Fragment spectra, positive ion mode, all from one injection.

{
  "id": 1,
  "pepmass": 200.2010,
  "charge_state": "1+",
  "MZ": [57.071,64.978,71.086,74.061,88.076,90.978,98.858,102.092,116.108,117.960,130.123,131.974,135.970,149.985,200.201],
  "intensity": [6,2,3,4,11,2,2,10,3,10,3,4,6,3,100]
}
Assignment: Likely formula C12H25NO ([M+H]+, ion C12H26NO+). Class: Fatty Acyls. This scan alone may not settle the call. Estimated probability 0.93. It comes off at 2.5 min.
Possible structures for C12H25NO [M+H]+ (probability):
N,N-diethyloctanamide, CCCCCCCC(=O)N(CC)CC: 8%
Dodecanamide, CCCCCCCCCCCC(N)=O: 7%
something else: 85%
Peak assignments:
m/z 57.071 C4H9+
m/z 71.086 C5H11+
m/z 74.061 C3H8NO+
m/z 88.076 C4H10NO+
m/z 102.092 C5H12NO+
m/z 116.108 C6H14NO+
m/z 130.123 C7H16NO+
m/z 200.201 C12H26NO+ (precursor)

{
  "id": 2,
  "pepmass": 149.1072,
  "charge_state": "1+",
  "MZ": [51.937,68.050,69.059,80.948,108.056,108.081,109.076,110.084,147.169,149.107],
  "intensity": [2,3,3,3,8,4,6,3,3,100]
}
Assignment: Ion formula probably C9H13N2+. It comes off at 5.7 min.

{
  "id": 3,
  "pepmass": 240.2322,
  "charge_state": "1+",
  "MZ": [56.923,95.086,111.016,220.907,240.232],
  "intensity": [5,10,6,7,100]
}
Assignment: Composition C15H30NO+; not identified further. It comes off at 10.3 min.

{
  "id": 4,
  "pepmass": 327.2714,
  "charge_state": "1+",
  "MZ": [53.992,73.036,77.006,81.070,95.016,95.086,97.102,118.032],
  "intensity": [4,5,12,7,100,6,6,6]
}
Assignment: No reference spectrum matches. No formula scored well. It comes off at 10.6 min.

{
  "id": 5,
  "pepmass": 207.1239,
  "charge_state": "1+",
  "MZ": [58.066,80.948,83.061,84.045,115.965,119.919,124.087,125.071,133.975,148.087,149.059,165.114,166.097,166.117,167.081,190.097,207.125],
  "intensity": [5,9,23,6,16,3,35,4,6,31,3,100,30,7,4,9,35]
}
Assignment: Likely formula C10H14N4O ([M+H]+, ion C10H15N4O+). Estimated probability 0.79. It comes off at 13.8 min.
Peak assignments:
m/z 58.066 C3H8N+
m/z 83.061 C4H7N2+
m/z 84.045 C4H6NO+
m/z 124.087 C6H10N3+
m/z 148.087 C8H10N3+
m/z 165.114 C8H13N4+
m/z 166.097 C8H12N3O+
m/z 190.097 C10H12N3O+
m/z 207.125 C10H15N4O+ (precursor)

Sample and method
Species named by the depositors: Rattus norvegicus
Instrument: Q Exactive
Method: wash method
Data set: ONR Primary - Stool and Plasma
Keywords: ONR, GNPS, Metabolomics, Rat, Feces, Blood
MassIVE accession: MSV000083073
